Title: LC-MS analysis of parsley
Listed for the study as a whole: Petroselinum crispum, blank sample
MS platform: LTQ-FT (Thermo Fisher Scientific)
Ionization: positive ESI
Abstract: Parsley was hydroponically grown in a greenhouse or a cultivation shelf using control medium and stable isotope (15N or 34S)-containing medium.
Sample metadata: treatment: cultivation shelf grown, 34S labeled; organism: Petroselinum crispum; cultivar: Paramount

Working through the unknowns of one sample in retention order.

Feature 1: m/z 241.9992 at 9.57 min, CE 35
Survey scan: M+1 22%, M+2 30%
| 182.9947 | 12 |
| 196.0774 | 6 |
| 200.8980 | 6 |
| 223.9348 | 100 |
Likely inorganic or metal-containing ion.

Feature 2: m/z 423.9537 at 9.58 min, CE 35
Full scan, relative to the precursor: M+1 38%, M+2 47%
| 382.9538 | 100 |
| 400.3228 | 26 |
Likely inorganic or metal-containing ion. A better scan would help confirm this.

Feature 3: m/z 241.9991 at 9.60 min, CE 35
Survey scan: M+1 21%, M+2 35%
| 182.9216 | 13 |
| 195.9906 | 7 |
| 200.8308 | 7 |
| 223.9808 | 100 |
Likely inorganic or metal-containing ion.

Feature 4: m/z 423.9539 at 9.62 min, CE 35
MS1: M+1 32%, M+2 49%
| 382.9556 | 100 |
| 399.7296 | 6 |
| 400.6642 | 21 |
Likely inorganic or metal-containing ion. A better scan would help confirm this.

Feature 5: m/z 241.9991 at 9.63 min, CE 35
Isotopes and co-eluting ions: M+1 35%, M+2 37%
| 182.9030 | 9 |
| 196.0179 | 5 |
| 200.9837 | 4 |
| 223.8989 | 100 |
Likely inorganic or metal-containing ion.

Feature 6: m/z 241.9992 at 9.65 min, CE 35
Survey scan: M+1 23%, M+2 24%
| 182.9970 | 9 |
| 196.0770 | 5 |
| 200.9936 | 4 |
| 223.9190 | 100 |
Likely inorganic or metal-containing ion. A better scan would help confirm this.

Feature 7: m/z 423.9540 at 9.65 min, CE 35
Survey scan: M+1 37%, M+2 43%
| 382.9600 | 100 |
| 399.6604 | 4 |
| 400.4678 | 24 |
Likely inorganic or metal-containing ion. A better scan would help confirm this.

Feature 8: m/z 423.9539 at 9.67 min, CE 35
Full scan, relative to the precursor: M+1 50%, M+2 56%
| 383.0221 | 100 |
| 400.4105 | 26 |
Likely inorganic or metal-containing ion. A better scan would help confirm this.

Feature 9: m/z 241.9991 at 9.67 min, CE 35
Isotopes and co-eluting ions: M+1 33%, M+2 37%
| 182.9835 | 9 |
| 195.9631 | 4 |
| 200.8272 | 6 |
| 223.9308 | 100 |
Likely inorganic or metal-containing ion. A better scan would help confirm this.

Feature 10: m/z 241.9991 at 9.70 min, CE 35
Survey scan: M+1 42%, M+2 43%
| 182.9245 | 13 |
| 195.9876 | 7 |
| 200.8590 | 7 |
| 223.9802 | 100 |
Likely inorganic or metal-containing ion.

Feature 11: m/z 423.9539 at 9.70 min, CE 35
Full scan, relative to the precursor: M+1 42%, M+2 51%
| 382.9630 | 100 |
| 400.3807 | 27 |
Likely inorganic or metal-containing ion. A better scan would help confirm this.

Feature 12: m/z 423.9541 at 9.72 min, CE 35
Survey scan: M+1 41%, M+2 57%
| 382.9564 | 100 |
Likely inorganic or metal-containing ion. A better scan would help confirm this.

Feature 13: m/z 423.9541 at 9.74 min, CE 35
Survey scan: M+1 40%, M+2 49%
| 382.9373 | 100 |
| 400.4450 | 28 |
Likely inorganic or metal-containing ion. A better scan would help confirm this.

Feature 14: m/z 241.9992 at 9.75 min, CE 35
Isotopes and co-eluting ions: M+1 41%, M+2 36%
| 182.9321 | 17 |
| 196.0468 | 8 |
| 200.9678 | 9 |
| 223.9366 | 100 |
Likely inorganic or metal-containing ion.

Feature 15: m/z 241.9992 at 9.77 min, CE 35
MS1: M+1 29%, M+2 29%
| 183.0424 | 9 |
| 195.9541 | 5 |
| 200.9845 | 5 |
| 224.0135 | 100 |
Likely inorganic or metal-containing ion. A better scan would help confirm this.

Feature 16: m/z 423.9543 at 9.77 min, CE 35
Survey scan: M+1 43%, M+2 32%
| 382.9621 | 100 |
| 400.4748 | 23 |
Likely inorganic or metal-containing ion. A better scan would help confirm this.

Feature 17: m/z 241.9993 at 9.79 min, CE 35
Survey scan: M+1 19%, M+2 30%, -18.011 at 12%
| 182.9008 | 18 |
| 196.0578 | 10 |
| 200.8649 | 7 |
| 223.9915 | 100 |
Likely inorganic or metal-containing ion. A better scan would help confirm this.

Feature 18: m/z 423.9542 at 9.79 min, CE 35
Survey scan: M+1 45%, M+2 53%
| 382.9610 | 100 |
Likely inorganic or metal-containing ion. A better scan would help confirm this.

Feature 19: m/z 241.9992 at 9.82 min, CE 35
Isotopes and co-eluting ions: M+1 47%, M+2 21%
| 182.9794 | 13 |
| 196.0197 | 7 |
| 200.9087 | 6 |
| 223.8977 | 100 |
Likely inorganic or metal-containing ion. A better scan would help confirm this.
